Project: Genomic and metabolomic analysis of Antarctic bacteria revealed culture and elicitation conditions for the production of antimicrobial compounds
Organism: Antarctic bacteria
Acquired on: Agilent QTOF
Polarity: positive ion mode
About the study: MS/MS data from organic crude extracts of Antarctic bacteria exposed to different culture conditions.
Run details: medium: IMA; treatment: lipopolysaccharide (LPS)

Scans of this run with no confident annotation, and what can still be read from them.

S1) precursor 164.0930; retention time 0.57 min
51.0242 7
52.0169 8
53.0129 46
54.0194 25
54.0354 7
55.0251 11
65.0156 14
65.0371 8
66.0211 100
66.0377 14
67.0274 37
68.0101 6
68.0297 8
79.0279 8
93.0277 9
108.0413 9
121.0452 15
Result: [M+H]+ of C7H9N5, probably 6-dimethylaminopurine, CN(C)c1ncnc2nc[nH]c12. Estimated probability 0.84.
Structure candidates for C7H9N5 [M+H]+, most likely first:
84% 6-dimethylaminopurine, CN(C)c1ncnc2nc[nH]c12
16% none of these
Peak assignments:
51.0242 C4H3+
52.0169 C3H2N+
53.0129 C2HN2+
79.0279 C4H3N2+ loss of C3H7N3

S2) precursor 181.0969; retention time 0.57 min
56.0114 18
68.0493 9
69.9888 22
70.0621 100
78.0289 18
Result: Ion formula C9H13N2O2+; adduct and structure open. This scan alone may not settle the call. Much of the strong signal is not assigned to this ion.

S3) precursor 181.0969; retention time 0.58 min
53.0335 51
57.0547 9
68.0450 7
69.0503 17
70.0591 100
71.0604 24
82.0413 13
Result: Ion formula probably C9H13N2O2+. This scan alone may not settle the call. Much of the strong signal is not assigned to this ion.

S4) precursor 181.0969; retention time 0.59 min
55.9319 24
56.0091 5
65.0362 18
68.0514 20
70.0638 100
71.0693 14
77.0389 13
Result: Ion formula C9H13N2O2+; adduct and structure open. This scan alone may not settle the call. Estimated probability 0.98.
Peak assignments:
70.0638 C4H8N+
77.0389 C6H5+

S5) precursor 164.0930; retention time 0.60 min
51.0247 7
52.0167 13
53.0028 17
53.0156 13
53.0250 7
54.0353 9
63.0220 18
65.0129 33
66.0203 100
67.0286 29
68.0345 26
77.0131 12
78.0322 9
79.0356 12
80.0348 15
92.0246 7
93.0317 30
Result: [M+H]+ of C7H9N5, probably 6-dimethylaminopurine, CN(C)c1ncnc2nc[nH]c12. Estimated probability 0.84.
Structure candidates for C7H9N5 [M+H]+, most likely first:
84% 6-dimethylaminopurine, CN(C)c1ncnc2nc[nH]c12
16% none of these
Peak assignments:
52.0167 C3H2N+
65.0129 C3HN2+ loss of C4H9N3
67.0286 C3H3N2+ loss of C4H7N3
77.0131 C4HN2+ loss of C3H9N3
78.0322 C5H4N+ loss of C2H6N4
92.0246 C4H2N3+ loss of C3H8N2

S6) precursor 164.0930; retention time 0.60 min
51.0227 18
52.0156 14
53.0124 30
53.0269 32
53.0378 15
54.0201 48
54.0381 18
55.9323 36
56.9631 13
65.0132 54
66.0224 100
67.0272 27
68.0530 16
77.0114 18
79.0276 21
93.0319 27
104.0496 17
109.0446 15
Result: [M+H]+ of C7H9N5, probably 6-dimethylaminopurine, CN(C)c1ncnc2nc[nH]c12. Estimated probability 0.77.
Structure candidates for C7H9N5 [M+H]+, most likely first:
77% 6-dimethylaminopurine, CN(C)c1ncnc2nc[nH]c12
5% N,N-dimethylpurin-4-amine, CN(C)C12N=CN=CC1=NC=N2
18% none of these
Peak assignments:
51.0227 C4H3+
53.0124 C2HN2+
53.0378 C4H5+
65.0132 C3HN2+ loss of C4H9N3
79.0276 C4H3N2+ loss of C3H7N3

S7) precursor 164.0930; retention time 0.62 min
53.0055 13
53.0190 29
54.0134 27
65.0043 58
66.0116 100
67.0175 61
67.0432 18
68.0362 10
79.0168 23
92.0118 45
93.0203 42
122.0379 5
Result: Ion formula C7H10N5+; adduct and structure open. This scan alone may not settle the call. Much of the strong signal is not assigned to this ion.

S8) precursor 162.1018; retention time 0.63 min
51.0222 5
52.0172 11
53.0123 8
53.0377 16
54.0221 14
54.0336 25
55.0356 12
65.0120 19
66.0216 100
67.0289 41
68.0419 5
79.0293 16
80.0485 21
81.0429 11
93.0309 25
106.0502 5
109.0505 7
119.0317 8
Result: C9H12N3+; most likely C9H11N3 as [M+H]+. No structure assigned. Estimated probability 0.84.
Peak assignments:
51.0222 C4H3+
52.0172 C3H2N+
53.0123 C2HN2+
53.0377 C4H5+
54.0336 C3H4N+
65.0120 C3HN2+ loss of C6H11N
67.0289 C3H3N2+ loss of C6H9N
79.0293 C4H3N2+ loss of C5H9N
80.0485 C5H6N+ loss of C4H6N2
81.0429 C4H5N2+ loss of C5H7N

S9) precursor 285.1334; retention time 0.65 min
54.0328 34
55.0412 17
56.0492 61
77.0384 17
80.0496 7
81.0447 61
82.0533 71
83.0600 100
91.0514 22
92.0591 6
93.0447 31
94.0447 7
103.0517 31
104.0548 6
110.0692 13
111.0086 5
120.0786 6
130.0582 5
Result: Precursor loses C8H13NO5 to 82.0533. Small ions: 81.0447 C4H5N2+, 80.0496 C5H6N+, 77.0384 C6H5+, 56.0492 C3H6N+, 54.0328 C3H4N+.

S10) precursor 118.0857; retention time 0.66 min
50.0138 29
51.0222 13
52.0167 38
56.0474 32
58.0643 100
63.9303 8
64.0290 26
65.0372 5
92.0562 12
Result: Ion formula probably C5H12NO2+. Class: Carboxylic acids and derivatives. Estimated probability 0.79.
Peak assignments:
51.0222 C4H3+ loss of CH9NO2
52.0167 C3H2N+ loss of C2H10O2
58.0643 C3H8N+ loss of C2H4O2
65.0372 C5H5+ loss of 2 H2O + NH3

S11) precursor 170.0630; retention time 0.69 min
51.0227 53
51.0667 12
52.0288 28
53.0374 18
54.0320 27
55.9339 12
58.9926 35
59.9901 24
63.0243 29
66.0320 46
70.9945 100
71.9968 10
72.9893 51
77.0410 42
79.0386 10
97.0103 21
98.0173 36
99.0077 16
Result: Ion formula C8H12NOS+; adduct and structure open. This scan alone may not settle the call. Estimated probability 0.93.
Peak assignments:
51.0227 C4H3+
53.0374 C4H5+
54.0320 C3H4N+
59.9901 CH2NS+
63.0243 C5H3+
66.0320 C4H4N+
70.9945 C3H3S+ loss of C5H9NO
77.0410 C3H9S+ loss of C5H3NO
97.0103 C5H5S+ loss of C3H7NO

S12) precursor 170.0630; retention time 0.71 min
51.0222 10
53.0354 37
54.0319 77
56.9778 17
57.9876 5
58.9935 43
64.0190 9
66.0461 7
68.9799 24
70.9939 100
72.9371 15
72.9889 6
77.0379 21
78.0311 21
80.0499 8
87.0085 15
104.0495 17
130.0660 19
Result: C8H12NOS+; most likely C8H11NOS as [M+H]+. No structure assigned. Estimated probability 0.71.
Peak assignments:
51.0222 C4H3+
56.9778 C2HS+
58.9935 C2H3S+
64.0190 C4H2N+
68.9799 C3HS+
70.9939 C3H3S+ loss of C5H9NO
77.0379 C6H5+ loss of C2H7NOS
80.0499 C5H6N+ loss of C3H6OS
104.0495 C7H6N+ loss of CH6OS

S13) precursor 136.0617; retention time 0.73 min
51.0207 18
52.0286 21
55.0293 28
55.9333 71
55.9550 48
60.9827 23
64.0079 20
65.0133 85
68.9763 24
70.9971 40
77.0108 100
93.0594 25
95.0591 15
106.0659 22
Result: Ion formula C5H6N5+; adduct and structure open. This scan alone may not settle the call. Much of the strong signal is not assigned to this ion.

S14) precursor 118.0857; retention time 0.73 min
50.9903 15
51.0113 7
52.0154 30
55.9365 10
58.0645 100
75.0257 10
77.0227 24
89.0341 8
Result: Ion formula C5H12NO2+; adduct and structure open. Class: Carboxylic acids and derivatives. This scan alone may not settle the call. Estimated probability 0.98.
Peak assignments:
58.0645 C3H8N+ loss of C2H4O2

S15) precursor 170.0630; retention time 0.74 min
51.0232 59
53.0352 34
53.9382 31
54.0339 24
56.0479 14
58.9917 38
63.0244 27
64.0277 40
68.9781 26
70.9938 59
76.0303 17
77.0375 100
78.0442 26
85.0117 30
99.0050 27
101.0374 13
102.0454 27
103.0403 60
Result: Ion formula C8H12NOS+; adduct and structure open. This scan alone may not settle the call. Estimated probability 0.93.
Peak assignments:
51.0232 C4H3+
54.0339 C3H4N+
56.0479 C3H6N+
68.9781 C3HS+
70.9938 C3H3S+ loss of C5H9NO
77.0375 C6H5+ loss of C2H7NOS
85.0117 C4H5S+ loss of C4H7NO
101.0374 C8H5+ loss of H7NOS

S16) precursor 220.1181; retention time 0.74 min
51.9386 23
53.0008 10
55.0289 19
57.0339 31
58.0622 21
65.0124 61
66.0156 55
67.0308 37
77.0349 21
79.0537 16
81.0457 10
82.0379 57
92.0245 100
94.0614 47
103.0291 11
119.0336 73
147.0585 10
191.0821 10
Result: Small ions: 81.0457 C4H5N2+, 57.0339 C3H5O+, 55.0289 C2H3N2+.

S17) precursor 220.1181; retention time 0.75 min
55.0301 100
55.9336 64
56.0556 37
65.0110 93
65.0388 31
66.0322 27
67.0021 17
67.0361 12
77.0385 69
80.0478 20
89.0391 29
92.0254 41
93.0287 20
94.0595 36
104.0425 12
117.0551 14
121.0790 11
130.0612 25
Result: Small ions: 89.0391 C7H5+, 55.0301 C2H3N2+.

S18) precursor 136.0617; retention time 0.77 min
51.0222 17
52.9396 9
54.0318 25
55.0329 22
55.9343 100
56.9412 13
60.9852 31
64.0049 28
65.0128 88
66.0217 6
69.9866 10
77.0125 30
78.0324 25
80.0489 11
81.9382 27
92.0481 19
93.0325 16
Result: Ion formula probably C5H6N5+. Much of the strong signal is not assigned to this ion.

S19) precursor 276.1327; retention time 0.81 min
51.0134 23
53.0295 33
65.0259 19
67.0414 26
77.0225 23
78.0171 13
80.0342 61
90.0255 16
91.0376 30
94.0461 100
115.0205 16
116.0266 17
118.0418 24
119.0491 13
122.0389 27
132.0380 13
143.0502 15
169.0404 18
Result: Small ions: 91.0376 C3H7O3+, 77.0225 C2H5O3+.

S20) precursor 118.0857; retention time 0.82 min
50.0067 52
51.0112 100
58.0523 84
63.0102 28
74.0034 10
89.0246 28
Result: Ion formula C5H12NO2+; adduct and structure open. Much of the strong signal is not assigned to this ion.

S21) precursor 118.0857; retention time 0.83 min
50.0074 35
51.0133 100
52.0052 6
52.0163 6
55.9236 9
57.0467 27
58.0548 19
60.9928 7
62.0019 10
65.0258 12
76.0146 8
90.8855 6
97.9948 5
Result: Ion formula C5H12NO2+; adduct and structure open. This scan alone may not settle the call. Much of the strong signal is not assigned to this ion.

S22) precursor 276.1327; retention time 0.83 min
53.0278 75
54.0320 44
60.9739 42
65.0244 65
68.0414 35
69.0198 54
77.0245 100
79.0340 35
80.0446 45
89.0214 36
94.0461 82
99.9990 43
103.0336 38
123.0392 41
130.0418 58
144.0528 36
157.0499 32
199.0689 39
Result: Small ions: 89.0214 C3H5O3+, 54.0320 C3H4N+.

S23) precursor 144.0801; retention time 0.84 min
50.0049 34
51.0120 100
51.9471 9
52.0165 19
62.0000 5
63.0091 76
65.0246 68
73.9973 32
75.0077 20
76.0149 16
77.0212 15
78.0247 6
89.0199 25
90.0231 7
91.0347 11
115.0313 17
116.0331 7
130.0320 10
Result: Ion formula C10H10N+; adduct and structure open. This scan alone may not settle the call. Much of the strong signal is not assigned to this ion.

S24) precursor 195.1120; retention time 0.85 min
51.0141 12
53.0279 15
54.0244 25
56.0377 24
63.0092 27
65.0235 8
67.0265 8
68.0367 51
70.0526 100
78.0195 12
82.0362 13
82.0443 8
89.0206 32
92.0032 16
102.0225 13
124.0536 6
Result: Ion formula probably C10H15N2O2+. Estimated probability 0.53.

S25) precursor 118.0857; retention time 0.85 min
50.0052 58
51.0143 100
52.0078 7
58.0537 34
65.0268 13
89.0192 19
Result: Ion formula C5H12NO2+; adduct and structure open. This scan alone may not settle the call. Much of the strong signal is not assigned to this ion.
